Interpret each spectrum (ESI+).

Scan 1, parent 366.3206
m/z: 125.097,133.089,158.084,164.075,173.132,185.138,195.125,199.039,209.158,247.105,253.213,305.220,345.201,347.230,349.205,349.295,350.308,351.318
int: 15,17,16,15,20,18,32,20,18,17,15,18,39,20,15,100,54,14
Ion formula C19H44NO5+; adduct and structure open. This ion alone may not settle the call. Some main peaks are unassigned, so the spectrum may be mixed. RT 5.6 min.

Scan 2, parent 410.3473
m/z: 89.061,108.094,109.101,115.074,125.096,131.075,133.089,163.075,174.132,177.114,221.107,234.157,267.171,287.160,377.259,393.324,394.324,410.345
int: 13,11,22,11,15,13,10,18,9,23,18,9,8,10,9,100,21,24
Best ion formula, uncertain: C21H48NO6+. This ion alone may not settle the call. Confidence 0.86. RT 5.6 min.
Peak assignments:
- 109.101 = C8H13+
- 125.096 = C8H13O+
- 393.324 = C21H45O6+
- 410.345 = precursor

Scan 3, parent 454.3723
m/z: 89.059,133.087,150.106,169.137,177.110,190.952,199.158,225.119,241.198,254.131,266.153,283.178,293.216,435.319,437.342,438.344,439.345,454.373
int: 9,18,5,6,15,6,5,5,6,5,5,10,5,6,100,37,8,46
Best ion formula, uncertain: C23H52NO7+. This ion alone may not settle the call. RT 5.7 min.

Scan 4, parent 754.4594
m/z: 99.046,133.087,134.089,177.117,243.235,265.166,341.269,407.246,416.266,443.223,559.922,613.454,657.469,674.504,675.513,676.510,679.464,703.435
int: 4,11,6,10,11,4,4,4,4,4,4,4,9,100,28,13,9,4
Best ion formula, uncertain: C33H72NO15S+. This ion alone may not settle the call. RT 5.7 min.

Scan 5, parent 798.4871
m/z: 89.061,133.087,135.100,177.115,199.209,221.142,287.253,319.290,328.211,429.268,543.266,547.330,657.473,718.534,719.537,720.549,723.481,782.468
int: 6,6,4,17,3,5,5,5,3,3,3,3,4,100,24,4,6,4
Precursor loses SO3 to 718.534. Low-mass fragments fit 89.061 C4H9O2+. No formula scored well. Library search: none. RT 5.7 min.

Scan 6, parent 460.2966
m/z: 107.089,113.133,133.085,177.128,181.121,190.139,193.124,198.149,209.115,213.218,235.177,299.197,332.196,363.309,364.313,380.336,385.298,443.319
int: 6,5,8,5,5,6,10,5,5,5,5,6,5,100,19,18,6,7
Likely formula C20H42O8S ([M+NH4]+, ion C20H46NO8S+). A better scan would help confirm this. Confidence 0.75. RT 5.8 min.
Ranked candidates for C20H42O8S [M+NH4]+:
- CCCCCCCCCCCCOCCOCCOCCOCCOS(=O)(=O)O 45%
- something else 55%
Peak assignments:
- 113.133 = C8H17+
- 177.128 = C12H17O+
- 181.121 = C11H17O2+
- 193.124 = C12H17O2+
- 198.149 = C11H20NO2+
- 363.309 = C20H43O5+

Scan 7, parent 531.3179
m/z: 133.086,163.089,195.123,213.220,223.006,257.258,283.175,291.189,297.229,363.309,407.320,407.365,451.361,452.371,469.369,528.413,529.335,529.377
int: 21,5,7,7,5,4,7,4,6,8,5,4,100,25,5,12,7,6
[M+H]+ of C24H50O10S; a weak lead is CCCCCCCCCCCCOCCOCCOCCOCCOCCOCCOS(=O)(=O)O or something close to it. A better scan would help confirm this. Confidence 0.60. RT 6.0 min.
Ranked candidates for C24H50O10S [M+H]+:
- CCCCCCCCCCCCOCCOCCOCCOCCOCCOCCOS(=O)(=O)O 60%
- something else 40%
Peak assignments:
- 133.086 = C6H13O3+
- 195.123 = C8H19O5+
- 363.309 = C20H43O5+
- 407.320 = C22H47O4S+
- 451.361 = C24H51O7+

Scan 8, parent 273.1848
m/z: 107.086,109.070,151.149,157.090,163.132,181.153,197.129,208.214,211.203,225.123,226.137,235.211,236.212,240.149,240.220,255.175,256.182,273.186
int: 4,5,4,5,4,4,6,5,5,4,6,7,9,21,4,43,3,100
[M+H]+ of C18H24O2; probably Galaxolidone, CC1COC(=O)c2cc3c(cc21)C(C)(C)C(C)C3(C)C or a near isomer. RT 6.3 min.

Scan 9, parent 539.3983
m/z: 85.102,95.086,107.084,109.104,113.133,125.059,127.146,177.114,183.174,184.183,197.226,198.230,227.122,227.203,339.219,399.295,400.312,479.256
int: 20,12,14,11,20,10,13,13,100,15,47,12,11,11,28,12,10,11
Low-mass fragments fit 113.133 C8H17+, 95.086 C7H11+, 85.102 C6H13+. No formula scored well. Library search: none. RT 6.3 min.

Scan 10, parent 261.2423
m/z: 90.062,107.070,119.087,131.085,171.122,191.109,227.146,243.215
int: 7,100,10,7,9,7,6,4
Best ion formula, uncertain: C15H33O3+. Confidence 0.51. RT 6.3 min.
Peak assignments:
- 107.070 = C4H11O3+

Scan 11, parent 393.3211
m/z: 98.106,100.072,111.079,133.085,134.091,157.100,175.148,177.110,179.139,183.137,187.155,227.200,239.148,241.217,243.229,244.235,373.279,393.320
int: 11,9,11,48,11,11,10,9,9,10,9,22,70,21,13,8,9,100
Best ion formula, uncertain: C21H45O6+. A better scan would help confirm this. RT 6.3 min.

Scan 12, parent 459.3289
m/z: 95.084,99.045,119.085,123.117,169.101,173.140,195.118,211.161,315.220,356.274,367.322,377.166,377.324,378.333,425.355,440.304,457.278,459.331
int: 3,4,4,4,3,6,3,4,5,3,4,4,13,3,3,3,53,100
Best ion formula, uncertain: C23H48NaO7+. This ion alone may not settle the call. RT 6.4 min.

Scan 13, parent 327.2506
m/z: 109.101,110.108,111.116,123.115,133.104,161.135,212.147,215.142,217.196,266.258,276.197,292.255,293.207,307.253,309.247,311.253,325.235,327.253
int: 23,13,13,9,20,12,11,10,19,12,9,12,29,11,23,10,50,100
Ion formula C19H35O4+; adduct and structure open. A better scan would help confirm this. RT 6.4 min.

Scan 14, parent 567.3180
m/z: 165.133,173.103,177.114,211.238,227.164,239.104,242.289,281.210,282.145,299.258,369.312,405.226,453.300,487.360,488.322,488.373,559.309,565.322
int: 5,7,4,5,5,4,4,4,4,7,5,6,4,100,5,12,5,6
Precursor loses SO3 to 487.360. Low-mass fragments fit 173.103 C6H13N4O2+. No formula scored well. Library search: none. RT 6.5 min.

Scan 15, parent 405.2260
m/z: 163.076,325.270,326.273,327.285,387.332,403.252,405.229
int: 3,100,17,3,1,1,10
Best ion formula, uncertain: C18H38NaO6S+. Confidence 0.63. RT 6.6 min.
Ranked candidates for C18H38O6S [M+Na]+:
- 2-(2-tetradecoxyethoxy)ethyl hydrogen sulfate, CCCCCCCCCCCCCCOCCOCCOS(=O)(=O)O 34%
- something else 66%
Peak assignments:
- 325.270 = C18H38NaO3+
- 405.229 = precursor

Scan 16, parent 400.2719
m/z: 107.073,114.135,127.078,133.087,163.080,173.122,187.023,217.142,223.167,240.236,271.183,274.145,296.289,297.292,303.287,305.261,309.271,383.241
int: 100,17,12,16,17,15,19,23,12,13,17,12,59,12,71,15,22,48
Best ion formula, uncertain: C18H42NO6S+. A better scan would help confirm this. RT 6.6 min.

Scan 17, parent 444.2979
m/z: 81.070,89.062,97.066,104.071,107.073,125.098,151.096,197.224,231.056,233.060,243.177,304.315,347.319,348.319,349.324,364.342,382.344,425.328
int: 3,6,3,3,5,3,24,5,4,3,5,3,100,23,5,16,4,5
Ion formula C20H46NO7S+; adduct and structure open. This ion alone may not settle the call. RT 6.6 min.

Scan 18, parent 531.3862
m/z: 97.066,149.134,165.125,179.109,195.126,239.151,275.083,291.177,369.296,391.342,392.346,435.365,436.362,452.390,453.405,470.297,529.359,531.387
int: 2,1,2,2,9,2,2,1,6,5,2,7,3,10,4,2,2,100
Best ion formula, uncertain: C27H56NaO8+. This ion alone may not settle the call. RT 6.6 min.

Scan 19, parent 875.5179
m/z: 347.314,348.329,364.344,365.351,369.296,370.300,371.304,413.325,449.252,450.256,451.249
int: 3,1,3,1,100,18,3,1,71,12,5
[2M+Na]+ of C20H42O7S; probably 2-[2-(2-tetradecoxyethoxy)ethoxy]ethyl hydrogen sulfate, CCCCCCCCCCCCCCOCCOCCOCCOS(=O)(=O)O or a near isomer. Likely class: Organic sulfuric acids and derivatives. This ion alone may not settle the call. Confidence 0.72. RT 6.7 min.
Peak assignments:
- 369.296 = C20H42NaO4+

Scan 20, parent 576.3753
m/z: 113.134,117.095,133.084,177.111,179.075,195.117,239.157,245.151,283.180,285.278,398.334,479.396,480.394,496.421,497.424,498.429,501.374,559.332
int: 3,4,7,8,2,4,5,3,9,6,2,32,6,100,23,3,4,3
Best ion formula, uncertain: C26H58NO10S+. RT 6.9 min.

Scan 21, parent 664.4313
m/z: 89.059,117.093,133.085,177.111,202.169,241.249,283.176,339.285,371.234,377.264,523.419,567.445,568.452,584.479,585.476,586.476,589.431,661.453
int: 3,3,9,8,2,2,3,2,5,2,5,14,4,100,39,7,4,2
Best ion formula, uncertain: C30H66NO12S+. RT 7.0 min.

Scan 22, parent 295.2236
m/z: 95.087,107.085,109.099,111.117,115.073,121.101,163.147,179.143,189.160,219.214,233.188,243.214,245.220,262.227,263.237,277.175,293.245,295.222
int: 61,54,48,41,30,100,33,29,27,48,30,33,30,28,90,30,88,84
Low-mass fragments fit 111.117 C8H15+, 95.087 C7H11+. No formula scored well. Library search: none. RT 7.1 min.

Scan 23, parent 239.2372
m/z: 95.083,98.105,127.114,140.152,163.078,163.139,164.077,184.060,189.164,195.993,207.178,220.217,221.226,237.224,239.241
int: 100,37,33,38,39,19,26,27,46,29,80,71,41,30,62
Best ion formula, uncertain: C16H31O+. Some main peaks are unassigned, so the spectrum may be mixed. RT 7.2 min.

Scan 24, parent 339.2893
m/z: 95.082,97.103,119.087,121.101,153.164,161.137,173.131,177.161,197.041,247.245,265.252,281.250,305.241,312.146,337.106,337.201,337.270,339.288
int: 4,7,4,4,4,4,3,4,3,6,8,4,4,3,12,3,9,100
Best ion formula, uncertain: C21H39O3+. RT 7.4 min.

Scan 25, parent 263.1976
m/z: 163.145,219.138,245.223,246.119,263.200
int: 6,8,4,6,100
Best ion formula, uncertain: C15H28NaO2+. Confidence 0.64. RT 7.6 min.
Peak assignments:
- 219.138 = C12H20NaO2+
- 263.200 = precursor

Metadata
Source: Homo sapiens
Mass spectrometer: maXis
Preparation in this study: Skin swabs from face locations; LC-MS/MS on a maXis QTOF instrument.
Treatment: Colgate facial cleanser
Material: facial skin swab
Time: day 1, 24 hours after first use
Title: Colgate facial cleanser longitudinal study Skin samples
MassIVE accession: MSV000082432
